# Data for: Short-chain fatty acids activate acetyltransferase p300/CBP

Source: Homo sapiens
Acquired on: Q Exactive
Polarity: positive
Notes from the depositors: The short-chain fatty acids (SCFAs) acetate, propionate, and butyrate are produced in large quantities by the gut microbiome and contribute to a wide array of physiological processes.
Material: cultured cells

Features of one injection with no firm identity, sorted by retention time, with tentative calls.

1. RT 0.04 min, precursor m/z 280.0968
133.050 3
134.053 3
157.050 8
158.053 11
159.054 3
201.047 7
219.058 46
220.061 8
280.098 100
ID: Best ion formula, uncertain: C18H16OP+. The selected precursor is its M+1 isotope peak.

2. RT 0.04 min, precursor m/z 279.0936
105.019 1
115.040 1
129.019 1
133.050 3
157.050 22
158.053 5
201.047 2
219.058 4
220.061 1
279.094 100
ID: Best ion formula, uncertain: C18H16OP+.

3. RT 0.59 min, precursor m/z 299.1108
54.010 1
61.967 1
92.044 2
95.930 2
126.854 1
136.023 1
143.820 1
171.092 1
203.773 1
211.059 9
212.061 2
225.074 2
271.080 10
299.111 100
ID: Likely Triethyl citrate, CCOC(=O)CC(O)(CC(=O)OCC)C(=O)OCC (C12H20O7, [M+Na]+). A better scan would help confirm this.
Peaks: 299.111 = C12H20NaO7+ precursor; 271.080 = C10H16NaO7+ loss of C2H4; 225.074 = C9H14NaO5+ loss of C3H6O2; 211.059 = C8H12NaO5+ loss of C4H8O2
Structure candidates for C12H20O7 [M+Na]+, most likely first: Triethyl citrate, CCOC(=O)CC(O)(CC(=O)OCC)C(=O)OCC: 0.84; none of these: 0.16

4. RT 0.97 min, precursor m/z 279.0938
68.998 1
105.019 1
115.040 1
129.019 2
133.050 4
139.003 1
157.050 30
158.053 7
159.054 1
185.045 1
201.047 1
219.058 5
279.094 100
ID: Best ion formula, uncertain: C18H16OP+.

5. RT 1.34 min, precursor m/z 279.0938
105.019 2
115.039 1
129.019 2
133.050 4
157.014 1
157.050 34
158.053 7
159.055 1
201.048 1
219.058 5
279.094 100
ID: Best ion formula, uncertain: C18H16OP+.

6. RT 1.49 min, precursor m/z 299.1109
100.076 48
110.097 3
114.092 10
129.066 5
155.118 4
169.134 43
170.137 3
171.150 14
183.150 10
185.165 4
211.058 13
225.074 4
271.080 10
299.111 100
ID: Composition C12H20NaO7+; not identified further. A better scan would help confirm this.

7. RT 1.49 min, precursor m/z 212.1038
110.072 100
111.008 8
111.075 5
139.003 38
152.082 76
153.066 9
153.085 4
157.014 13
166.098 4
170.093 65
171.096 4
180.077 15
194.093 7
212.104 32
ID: Likely methyl (2S)-2-acetamido-3-(1H-imidazol-5-yl)propanoate, COC(=O)C(Cc1cnc[nH]1)NC(C)=O (C9H13N3O3, [M+H]+). Class: Carboxylic acids and derivatives.
Peaks: 212.104 = C9H14N3O3+ precursor; 194.093 = C9H12N3O2+ loss of H2O; 180.077 = C8H10N3O2+ loss of CH4O; 170.093 = C7H12N3O2+ loss of C2H2O; 153.066 = C7H9N2O2+ from *C(Cc1cnc[nH]1)C(=O)OC; 152.082 = C7H10N3O+ from *C(Cc1cnc[nH]1)NC(C)=O; 111.008 = C5H3O3+ loss of C4H11N3; 110.072 = C5H8N3+ histidine immonium
Structure candidates for C9H13N3O3 [M+H]+, most likely first: methyl (2S)-2-acetamido-3-(1H-imidazol-5-yl)propanoate, COC(=O)C(Cc1cnc[nH]1)NC(C)=O: 0.74; none of these: 0.26

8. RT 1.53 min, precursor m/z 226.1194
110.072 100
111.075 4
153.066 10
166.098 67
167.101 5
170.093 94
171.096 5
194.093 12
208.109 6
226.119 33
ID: [M+H]+ of C10H15N3O3; best candidate, uncertain: methyl 3-(1H-imidazol-5-yl)-2-(propanoylamino)propanoate, CCC(=O)NC(Cc1cnc[nH]1)C(=O)OC. Class: Carboxylic acids and derivatives.
Peaks: 226.119 = C10H16N3O3+ precursor; 208.109 = C10H14N3O2+ loss of H2O; 194.093 = C9H12N3O2+ loss of CH4O; 170.093 = C7H12N3O2+ loss of C3H4O; 166.098 = C8H12N3O+ loss of C2H4O2; 153.066 = C7H9N2O2+ loss of C3H7NO; 110.072 = C5H8N3+ loss of C5H8O3
Structure candidates for C10H15N3O3 [M+H]+, most likely first: methyl 3-(1H-imidazol-5-yl)-2-(propanoylamino)propanoate, CCC(=O)NC(Cc1cnc[nH]1)C(=O)OC: 0.50; His-C4:0, CCCC(=O)NC(Cc1ncc[nH]1)C(=O)O: 0.03; none of these: 0.47

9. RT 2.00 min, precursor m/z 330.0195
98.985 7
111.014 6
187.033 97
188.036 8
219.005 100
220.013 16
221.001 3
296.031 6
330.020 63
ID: Best ion formula, uncertain: C15H12N3S3+.
Peaks: 330.020 = C15H12N3S3+ precursor; 220.013 = C10H8N2S2+•; 219.005 = C10H7N2S2+ loss of C5H5NS; 187.033 = C10H7N2S+ loss of C5H5NS2

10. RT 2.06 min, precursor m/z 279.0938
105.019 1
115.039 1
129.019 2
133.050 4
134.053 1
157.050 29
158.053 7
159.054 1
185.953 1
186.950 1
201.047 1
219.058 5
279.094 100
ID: Best ion formula, uncertain: C18H16OP+.

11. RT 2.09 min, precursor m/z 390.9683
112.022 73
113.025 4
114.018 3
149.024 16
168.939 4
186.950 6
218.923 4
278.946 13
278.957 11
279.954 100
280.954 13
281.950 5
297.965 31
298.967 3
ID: Reads as inorganic or metal-containing ion.

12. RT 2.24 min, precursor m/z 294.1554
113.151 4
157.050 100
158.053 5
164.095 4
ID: Tentatively Triethyl citrate, CCOC(=O)CC(O)(CC(=O)OCC)C(=O)OCC or a related isomer (C12H20O7, [M+NH4]+).
Peaks: 157.050 = C7H9O4+ loss of C5H15NO3
Structure candidates for C12H20O7 [M+NH4]+, most likely first: Triethyl citrate, CCOC(=O)CC(O)(CC(=O)OCC)C(=O)OCC: 0.48; none of these: 0.52

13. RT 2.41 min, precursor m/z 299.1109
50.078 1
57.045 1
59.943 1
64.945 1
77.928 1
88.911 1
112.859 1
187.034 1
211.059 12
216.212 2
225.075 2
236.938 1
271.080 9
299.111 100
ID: Likely Triethyl citrate, CCOC(=O)CC(O)(CC(=O)OCC)C(=O)OCC or a close isomer (C12H20O7, [M+Na]+). A better scan would help confirm this.
Peaks: 299.111 = C12H20NaO7+ precursor; 271.080 = C10H16NaO7+ loss of C2H4; 225.075 = C9H14NaO5+ loss of C3H6O2; 211.059 = C8H12NaO5+ loss of C4H8O2
Structure candidates for C12H20O7 [M+Na]+, most likely first: Triethyl citrate, CCOC(=O)CC(O)(CC(=O)OCC)C(=O)OCC: 0.38; none of these: 0.62

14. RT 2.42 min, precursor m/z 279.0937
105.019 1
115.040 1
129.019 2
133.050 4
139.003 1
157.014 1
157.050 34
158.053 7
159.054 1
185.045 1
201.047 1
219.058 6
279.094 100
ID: Best ion formula, uncertain: C18H16OP+.

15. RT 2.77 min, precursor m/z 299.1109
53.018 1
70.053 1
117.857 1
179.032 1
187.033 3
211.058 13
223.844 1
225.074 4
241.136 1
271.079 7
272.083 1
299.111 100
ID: Likely Triethyl citrate, CCOC(=O)CC(O)(CC(=O)OCC)C(=O)OCC (C12H20O7, [M+Na]+). Class: Carboxylic acids and derivatives.
Peaks: 299.111 = C12H20NaO7+ precursor; 271.079 = C10H16NaO7+ loss of C2H4; 225.074 = C9H14NaO5+ loss of C3H6O2; 211.058 = C8H12NaO5+ loss of C4H8O2; 179.032 = C7H8NaO4+ loss of C5H12O3
Structure candidates for C12H20O7 [M+Na]+, most likely first: Triethyl citrate, CCOC(=O)CC(O)(CC(=O)OCC)C(=O)OCC: 0.90; none of these: 0.10
